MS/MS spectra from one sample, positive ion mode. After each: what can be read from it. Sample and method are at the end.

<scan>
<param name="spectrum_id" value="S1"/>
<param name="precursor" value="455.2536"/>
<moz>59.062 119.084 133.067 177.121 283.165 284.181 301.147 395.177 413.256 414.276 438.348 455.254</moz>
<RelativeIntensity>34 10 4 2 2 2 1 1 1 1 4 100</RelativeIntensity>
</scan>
Best ion formula, uncertain: C26H35N2O5+. This ion alone may not settle the call. It comes off at 1.3 min.

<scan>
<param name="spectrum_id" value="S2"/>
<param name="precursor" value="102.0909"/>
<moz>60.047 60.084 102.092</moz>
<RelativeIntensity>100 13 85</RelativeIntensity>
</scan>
Best ion formula, uncertain: C5H12NO+. It comes off at 1.2 min.

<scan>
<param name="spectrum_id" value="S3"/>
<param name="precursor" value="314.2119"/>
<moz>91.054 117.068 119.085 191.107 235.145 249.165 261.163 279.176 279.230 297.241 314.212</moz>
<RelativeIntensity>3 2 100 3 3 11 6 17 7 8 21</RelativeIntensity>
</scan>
Best ion formula, uncertain: C20H28NO2+. A better scan would help confirm this. It comes off at 1.3 min.

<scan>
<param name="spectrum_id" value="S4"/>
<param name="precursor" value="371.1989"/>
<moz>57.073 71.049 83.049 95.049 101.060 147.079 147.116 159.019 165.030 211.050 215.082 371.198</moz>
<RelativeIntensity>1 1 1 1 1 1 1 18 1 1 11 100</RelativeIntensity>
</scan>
Likely metal adduct ion. It comes off at 1.3 min.

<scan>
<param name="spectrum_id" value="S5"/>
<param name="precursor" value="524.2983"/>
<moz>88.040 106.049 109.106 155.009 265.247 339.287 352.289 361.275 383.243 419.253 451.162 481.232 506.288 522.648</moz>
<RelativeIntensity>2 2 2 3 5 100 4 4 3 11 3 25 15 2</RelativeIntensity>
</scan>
Mass differences fit H2O to 506.288. Tentatively the lipid LPS 18:1 (C24H46NO9P, [M+H]+). It comes off at 1.3 min.

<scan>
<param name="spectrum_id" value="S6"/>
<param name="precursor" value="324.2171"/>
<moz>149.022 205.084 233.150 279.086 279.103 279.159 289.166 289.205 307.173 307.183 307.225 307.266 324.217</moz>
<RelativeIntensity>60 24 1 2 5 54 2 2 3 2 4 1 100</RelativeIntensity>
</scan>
Mass differences fit C2H7N to 279.159. Composition C18H30NO4+; not identified further. A better scan would help confirm this. It comes off at 1.3 min.

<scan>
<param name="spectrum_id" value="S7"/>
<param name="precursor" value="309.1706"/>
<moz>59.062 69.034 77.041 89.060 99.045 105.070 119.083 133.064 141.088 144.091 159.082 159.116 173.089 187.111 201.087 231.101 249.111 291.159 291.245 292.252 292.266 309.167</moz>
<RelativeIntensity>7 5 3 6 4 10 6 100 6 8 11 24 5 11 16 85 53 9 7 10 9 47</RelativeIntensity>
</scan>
Likely formula C17H24O5 ([M+H]+, ion C17H25O5+). It comes off at 1.2 min.

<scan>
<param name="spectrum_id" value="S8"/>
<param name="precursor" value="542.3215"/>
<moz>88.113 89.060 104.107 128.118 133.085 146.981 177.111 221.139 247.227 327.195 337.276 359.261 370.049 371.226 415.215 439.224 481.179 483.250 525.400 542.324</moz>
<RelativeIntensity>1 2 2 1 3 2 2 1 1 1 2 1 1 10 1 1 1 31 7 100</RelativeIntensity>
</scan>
Likely formula C26H50NO7P ([M+Na]+, ion C26H50NNaO7P+). Likely class: Glycerophospholipids. It comes off at 1.4 min.

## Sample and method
Source: Mus musculus
Sample: strain: C57BL/6; treatment: high-fat diet plus streptozotocin; time: 24 weeks of age; material: sciatic nerve
Study: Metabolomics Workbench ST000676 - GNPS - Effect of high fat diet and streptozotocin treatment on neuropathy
